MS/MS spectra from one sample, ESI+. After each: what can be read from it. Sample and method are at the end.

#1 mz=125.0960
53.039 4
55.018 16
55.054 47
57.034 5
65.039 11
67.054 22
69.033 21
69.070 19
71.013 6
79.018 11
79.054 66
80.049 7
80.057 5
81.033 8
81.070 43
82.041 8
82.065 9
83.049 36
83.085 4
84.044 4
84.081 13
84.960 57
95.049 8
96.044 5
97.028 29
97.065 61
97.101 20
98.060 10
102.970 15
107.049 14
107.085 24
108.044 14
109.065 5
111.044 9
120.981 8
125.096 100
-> Losses from the precursor: H2O to 107.085, C2H4 to 97.065, C3H6 to 83.049, C2H6O to 79.054. Fragments with one fitting formula: 109.065 C7H9O+, 107.085 C8H11+, 97.101 C7H13+, 97.065 C6H9O+, 95.049 C6H7O+, 84.081 C5H10N+, 83.085 C6H11+, 83.049 C5H7O+, 82.065 C5H8N+, 81.070 C6H9+, 81.033 C5H5O+, 80.049 C5H6N+, 79.054 C6H7+, 69.070 C5H9+, 69.033 C4H5O+, 67.054 C5H7+, 65.039 C5H5+, 57.034 C3H5O+, 55.054 C4H7+, 55.018 C3H3O+, 53.039 C4H5+. Possible markers: 84.081 (lysine or pipecolate immonium). Elutes at 2.5 min.

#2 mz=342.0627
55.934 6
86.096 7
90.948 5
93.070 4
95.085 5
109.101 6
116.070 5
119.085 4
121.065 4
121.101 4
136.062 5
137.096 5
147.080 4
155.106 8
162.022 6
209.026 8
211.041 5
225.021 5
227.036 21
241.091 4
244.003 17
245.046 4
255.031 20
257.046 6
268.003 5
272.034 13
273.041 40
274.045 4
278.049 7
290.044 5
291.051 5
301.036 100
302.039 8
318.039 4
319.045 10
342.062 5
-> Reads as iron adduct ion (FeC13H20NO6+). Estimated probability 0.64. Elutes at 2.5 min.

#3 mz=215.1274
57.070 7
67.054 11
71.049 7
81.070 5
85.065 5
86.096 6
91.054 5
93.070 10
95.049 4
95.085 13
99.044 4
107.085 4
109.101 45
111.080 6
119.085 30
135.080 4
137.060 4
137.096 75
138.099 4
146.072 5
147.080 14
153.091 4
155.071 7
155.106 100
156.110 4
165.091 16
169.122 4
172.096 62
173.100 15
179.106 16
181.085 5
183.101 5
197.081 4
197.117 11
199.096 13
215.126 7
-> Likely formula C11H18O4 ([M+H]+, ion C11H19O4+). Estimated probability 0.82. Elutes at 2.5 min.
Peak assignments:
- 57.070 C4H9+
- 67.054 C5H7+
- 71.049 C4H7O+
- 81.070 C6H9+
- 85.065 C5H9O+
- 91.054 C7H7+
- 93.070 C7H9+
- 95.049 C6H7O+
- 95.085 C7H11+
- 99.044 C5H7O2+
- 109.101 C8H13+
- 111.080 C7H11O+
- 119.085 C9H11+ loss of C2H8O4
- 137.060 C8H9O2+ loss of C3H10O2
- 137.096 C9H13O+ loss of C2H6O3
- 147.080 C10H11O+ loss of CH8O3
- 153.091 C9H13O2+ loss of C2H6O2
- 155.071 C8H11O3+ loss of C3H8O
- 155.106 C9H15O2+ loss of C2H4O2
- 165.091 C10H13O2+ loss of CH6O2
- 179.106 C11H15O2+ loss of 2 H2O
- 181.085 C10H13O3+ loss of CH6O
- 183.101 C10H15O3+ loss of CH4O
- 197.117 C11H17O3+ loss of H2O
- 199.096 C10H15O4+ loss of CH4
- 215.126 C11H19O4+ precursor

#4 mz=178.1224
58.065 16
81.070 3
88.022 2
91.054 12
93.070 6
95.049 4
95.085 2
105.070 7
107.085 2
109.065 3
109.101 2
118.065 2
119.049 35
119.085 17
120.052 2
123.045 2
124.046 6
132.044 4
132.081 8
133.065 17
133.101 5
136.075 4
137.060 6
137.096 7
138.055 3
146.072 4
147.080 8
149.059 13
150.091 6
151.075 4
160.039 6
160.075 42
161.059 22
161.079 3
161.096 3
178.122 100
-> Ion formula C11H16NO+; adduct and structure open. Estimated probability 0.96. Elutes at 2.6 min.
Peak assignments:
- 58.065 C3H8N+
- 81.070 C6H9+ loss of C5H7NO
- 91.054 C7H7+ loss of C4H9NO
- 93.070 C7H9+ loss of C4H7NO
- 95.049 C6H7O+ loss of C5H9N
- 95.085 C7H11+ loss of C4H5NO
- 105.070 C8H9+ loss of C3H7NO
- 107.085 C8H11+ loss of C3H5NO
- 109.065 C7H9O+ loss of C4H7N
- 109.101 C8H13+ loss of C3H3NO
- 118.065 C8H8N+ loss of C3H8O
- 119.049 C8H7O+ loss of C3H9N
- 119.085 C9H11+ loss of C2H5NO
- 132.081 C9H10N+ loss of C2H6O
- 133.065 C9H9O+ loss of C2H7N
- 133.101 C10H13+ loss of CH3NO
- 136.075 C8H10NO+ loss of C3H6
- 137.096 C9H13O+ loss of C2H3N
- 146.072 C10H10O+•
- 147.080 C10H11O+ loss of CH5N
- 150.091 C9H12NO+ loss of C2H4
- 161.096 C11H13O+ loss of NH3
- 178.122 C11H16NO+ precursor
Possible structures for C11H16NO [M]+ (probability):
- (2-formylphenyl)methyl-trimethylazanium, C[N+](C)(C)Cc1ccccc1C=O 0.25
- trimethyl(phenacyl)azanium, C[N+](C)(C)CC(=O)c1ccccc1 0.04
- (3-formylphenyl)methyl-trimethylazanium, C[N+](C)(C)Cc1cccc(C=O)c1 0.03
- not listed 0.68

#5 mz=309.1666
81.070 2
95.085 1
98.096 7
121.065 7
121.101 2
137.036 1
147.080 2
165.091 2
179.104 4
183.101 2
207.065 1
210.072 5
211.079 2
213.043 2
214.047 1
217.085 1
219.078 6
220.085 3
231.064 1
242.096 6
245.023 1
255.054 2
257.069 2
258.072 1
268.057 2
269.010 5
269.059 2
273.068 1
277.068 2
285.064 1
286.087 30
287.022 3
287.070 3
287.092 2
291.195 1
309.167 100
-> Best ion formula, uncertain: C15H26NaO5+. This spectrum alone may not be enough to confirm it. Elutes at 2.6 min.

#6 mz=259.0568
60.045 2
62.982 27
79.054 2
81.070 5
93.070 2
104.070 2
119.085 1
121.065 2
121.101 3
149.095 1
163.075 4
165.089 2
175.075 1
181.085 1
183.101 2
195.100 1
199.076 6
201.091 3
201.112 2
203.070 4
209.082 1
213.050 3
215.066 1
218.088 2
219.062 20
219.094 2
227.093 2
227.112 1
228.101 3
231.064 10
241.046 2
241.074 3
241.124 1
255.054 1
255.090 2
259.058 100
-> Best ion formula, uncertain: C12H12NaO5+. This ion alone may not settle the call. Elutes at 2.6 min.

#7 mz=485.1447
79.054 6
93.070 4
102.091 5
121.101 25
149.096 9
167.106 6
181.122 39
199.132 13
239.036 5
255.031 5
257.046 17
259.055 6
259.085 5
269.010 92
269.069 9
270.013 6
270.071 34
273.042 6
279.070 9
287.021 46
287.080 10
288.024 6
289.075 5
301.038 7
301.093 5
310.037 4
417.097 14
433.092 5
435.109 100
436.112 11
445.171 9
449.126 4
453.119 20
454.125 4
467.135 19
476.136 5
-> Losses from the precursor: H2O to 467.135, CH4O to 453.119. Fragments with one fitting formula: 167.106 C10H15O2+, 149.096 C10H13O+, 79.054 C6H7+. Elutes at 2.7 min.

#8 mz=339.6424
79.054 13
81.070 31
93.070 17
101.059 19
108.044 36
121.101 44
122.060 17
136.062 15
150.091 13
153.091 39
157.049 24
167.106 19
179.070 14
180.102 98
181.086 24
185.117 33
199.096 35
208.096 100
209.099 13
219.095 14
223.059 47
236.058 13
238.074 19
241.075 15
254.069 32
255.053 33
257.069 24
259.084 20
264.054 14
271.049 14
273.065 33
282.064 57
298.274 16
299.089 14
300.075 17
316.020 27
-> Fragments with one fitting formula: 136.062 C5H6N5+, 122.060 C7H8NO+, 108.044 C6H6NO+, 101.059 C5H9O2+, 93.070 C7H9+, 81.070 C6H9+, 79.054 C6H7+. Elutes at 2.8 min.

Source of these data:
Organism: Alternaria
Acquired on: Q Exactive
Preparation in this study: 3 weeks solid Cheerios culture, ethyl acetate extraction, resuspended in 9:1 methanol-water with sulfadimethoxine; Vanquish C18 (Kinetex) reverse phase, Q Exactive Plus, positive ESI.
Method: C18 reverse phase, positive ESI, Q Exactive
Time: 3 weeks
Material: fungal culture extract
Extract: ethyl acetate
Title: Chemical and Genetic Fungal Diversity
